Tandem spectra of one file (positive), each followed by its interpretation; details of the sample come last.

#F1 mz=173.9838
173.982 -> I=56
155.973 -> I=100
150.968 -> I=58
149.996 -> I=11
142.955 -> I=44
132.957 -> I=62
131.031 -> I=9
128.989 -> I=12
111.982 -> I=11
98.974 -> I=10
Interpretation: Likely inorganic or metal-containing ion. (p = 0.80). Elutes at 1.7 min.

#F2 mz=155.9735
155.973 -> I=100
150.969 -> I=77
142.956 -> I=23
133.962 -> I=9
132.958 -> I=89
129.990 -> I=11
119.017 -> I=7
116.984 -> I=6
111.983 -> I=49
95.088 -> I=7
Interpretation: Likely inorganic or metal-containing ion. (p = 0.80). Elutes at 1.8 min.

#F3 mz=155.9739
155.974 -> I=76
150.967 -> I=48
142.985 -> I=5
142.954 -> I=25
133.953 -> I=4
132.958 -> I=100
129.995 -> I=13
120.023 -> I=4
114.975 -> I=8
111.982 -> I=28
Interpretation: Likely inorganic or metal-containing ion. (p = 0.80). Elutes at 1.8 min.

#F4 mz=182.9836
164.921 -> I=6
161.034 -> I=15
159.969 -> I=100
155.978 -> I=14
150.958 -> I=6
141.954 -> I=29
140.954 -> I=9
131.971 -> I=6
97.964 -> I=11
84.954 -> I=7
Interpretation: Likely inorganic or metal-containing ion. (p = 0.80). Elutes at 1.8 min.

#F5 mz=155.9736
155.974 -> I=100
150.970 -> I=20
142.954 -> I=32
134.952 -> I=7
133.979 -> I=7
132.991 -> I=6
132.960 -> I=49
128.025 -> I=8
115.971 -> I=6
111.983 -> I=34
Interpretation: Likely inorganic or metal-containing ion. (p = 0.80). Elutes at 1.8 min.

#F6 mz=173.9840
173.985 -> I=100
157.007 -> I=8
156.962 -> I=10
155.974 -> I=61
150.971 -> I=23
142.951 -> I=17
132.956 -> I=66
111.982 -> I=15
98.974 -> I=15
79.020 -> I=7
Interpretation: Likely inorganic or metal-containing ion. (p = 0.80). Elutes at 1.8 min.

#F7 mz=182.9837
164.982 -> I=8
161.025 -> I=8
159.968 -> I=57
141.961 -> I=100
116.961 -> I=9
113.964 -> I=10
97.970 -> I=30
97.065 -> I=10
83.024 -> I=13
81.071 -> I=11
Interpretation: Likely inorganic or metal-containing ion. (p = 0.80). Elutes at 1.9 min.

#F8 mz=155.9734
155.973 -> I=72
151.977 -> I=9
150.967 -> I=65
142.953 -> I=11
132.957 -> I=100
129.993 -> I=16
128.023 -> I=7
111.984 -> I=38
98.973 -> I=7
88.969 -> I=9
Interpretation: Likely inorganic or metal-containing ion. (p = 0.80). Elutes at 1.9 min.

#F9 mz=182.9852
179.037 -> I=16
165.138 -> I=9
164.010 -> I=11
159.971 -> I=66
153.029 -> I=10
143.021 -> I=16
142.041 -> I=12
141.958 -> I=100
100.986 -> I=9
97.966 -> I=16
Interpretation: Likely inorganic or metal-containing ion. This scan alone may not settle the call. (p = 0.77). Elutes at 1.9 min.

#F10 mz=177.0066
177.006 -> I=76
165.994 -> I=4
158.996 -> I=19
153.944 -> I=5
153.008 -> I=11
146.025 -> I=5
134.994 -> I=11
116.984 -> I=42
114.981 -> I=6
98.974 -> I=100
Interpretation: Likely inorganic or metal-containing ion. (p = 0.80). Elutes at 1.9 min.

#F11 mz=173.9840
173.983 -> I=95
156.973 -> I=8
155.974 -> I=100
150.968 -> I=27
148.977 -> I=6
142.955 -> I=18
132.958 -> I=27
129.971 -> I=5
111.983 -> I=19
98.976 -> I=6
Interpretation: Likely inorganic or metal-containing ion. (p = 0.80). Elutes at 1.9 min.

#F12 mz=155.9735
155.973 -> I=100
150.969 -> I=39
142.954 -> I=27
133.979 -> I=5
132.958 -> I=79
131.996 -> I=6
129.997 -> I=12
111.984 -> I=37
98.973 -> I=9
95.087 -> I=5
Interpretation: Likely inorganic or metal-containing ion. (p = 0.80). Elutes at 1.9 min.

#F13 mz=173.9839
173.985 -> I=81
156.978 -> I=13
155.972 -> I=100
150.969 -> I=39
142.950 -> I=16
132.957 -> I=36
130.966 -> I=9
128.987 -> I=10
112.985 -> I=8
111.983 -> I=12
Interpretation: Likely inorganic or metal-containing ion. (p = 0.80). Elutes at 1.9 min.

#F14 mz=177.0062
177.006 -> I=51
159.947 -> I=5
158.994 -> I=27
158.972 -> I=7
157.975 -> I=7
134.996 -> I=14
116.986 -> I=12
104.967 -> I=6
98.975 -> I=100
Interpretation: Likely inorganic or metal-containing ion. (p = 0.80). Elutes at 1.9 min.

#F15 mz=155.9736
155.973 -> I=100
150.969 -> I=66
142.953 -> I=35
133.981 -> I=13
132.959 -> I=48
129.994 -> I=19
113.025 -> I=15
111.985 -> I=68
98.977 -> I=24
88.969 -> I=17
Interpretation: Likely inorganic or metal-containing ion. (p = 0.80). Elutes at 1.9 min.

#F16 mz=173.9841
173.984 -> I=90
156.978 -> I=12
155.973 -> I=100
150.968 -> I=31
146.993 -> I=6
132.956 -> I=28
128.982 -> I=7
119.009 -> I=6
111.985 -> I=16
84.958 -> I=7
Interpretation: Likely inorganic or metal-containing ion. (p = 0.80). Elutes at 1.9 min.

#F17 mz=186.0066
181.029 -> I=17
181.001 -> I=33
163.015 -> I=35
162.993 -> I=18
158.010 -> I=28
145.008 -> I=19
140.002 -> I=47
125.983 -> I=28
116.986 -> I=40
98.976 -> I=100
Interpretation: Probably not a sample metabolite as such: calcium adduct ion, CaC6H7N2ONa+. This scan alone may not settle the call. (p = 0.89). Elutes at 2.0 min.

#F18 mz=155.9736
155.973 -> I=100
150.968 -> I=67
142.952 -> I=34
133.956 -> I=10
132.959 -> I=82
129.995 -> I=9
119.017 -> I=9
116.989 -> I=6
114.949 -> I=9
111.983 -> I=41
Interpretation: Likely inorganic or metal-containing ion. (p = 0.80). Elutes at 2.0 min.

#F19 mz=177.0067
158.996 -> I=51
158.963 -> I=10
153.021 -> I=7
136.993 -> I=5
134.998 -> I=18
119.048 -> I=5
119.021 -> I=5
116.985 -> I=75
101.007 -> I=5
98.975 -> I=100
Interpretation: Likely inorganic or metal-containing ion. (p = 0.80). Elutes at 2.0 min.

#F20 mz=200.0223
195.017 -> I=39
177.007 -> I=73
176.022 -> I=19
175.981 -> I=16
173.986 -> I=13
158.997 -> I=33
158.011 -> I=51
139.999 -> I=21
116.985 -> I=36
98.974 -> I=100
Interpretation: Probably not a sample metabolite as such: calcium adduct ion, CaC6H10NO4+. (p = 0.97). Elutes at 2.0 min.

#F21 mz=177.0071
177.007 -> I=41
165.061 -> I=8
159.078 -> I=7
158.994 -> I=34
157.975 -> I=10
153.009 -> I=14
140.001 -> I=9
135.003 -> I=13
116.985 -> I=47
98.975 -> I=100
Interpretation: Likely inorganic or metal-containing ion. (p = 0.80). Elutes at 2.0 min.

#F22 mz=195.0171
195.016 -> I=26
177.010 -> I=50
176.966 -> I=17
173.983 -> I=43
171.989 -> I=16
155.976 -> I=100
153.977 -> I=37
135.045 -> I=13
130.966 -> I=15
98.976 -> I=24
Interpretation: Likely inorganic or metal-containing ion. (p = 0.80). Elutes at 2.0 min.

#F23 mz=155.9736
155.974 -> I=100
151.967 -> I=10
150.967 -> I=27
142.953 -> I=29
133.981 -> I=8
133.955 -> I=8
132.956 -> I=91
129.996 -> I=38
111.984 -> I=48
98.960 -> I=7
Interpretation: Likely inorganic or metal-containing ion. (p = 0.80). Elutes at 2.0 min.

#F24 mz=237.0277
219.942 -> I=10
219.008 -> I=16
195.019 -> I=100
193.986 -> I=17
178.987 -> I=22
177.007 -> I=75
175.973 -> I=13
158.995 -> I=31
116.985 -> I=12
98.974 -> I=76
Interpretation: Likely metal adduct ion. This scan alone may not settle the call. (p = 0.80). Elutes at 2.0 min.

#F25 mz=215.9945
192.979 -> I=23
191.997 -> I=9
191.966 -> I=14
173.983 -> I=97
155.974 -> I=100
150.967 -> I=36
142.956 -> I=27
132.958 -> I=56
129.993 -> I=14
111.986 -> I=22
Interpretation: Likely inorganic or metal-containing ion. (p = 0.80). Elutes at 2.0 min.

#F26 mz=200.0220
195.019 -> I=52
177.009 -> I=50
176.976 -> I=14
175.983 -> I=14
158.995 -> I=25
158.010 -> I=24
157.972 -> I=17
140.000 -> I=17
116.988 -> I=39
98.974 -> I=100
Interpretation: Probably not a sample metabolite as such: calcium adduct ion, CaC6H10NO4+. (p = 0.97). Elutes at 2.0 min.

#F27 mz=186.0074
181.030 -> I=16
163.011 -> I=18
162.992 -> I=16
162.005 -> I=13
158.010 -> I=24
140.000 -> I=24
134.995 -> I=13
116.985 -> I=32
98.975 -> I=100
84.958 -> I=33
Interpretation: Probably not a sample metabolite as such: calcium adduct ion, CaC6H7N2ONa+. (p = 0.74). Elutes at 2.0 min.

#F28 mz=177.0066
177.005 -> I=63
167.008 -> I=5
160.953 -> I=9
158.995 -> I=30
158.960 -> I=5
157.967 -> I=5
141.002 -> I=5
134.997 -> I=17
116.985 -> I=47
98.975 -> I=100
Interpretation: Likely inorganic or metal-containing ion. (p = 0.80). Elutes at 2.0 min.

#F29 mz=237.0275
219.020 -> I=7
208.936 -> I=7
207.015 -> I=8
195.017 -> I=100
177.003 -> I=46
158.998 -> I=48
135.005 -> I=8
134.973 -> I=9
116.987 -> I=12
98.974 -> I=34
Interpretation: Likely metal adduct ion. (p = 0.82). Elutes at 2.0 min.

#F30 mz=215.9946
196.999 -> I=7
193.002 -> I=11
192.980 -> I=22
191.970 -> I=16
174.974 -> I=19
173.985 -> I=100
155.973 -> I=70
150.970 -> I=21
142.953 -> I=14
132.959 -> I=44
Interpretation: Likely inorganic or metal-containing ion. (p = 0.80). Elutes at 2.0 min.

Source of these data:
Mass spectrometer: maXis
Study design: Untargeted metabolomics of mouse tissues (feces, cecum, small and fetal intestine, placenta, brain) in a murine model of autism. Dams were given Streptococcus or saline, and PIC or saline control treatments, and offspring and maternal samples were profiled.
Sample: run type: pooled QC
Title: CalTech murine model autism study
Tags: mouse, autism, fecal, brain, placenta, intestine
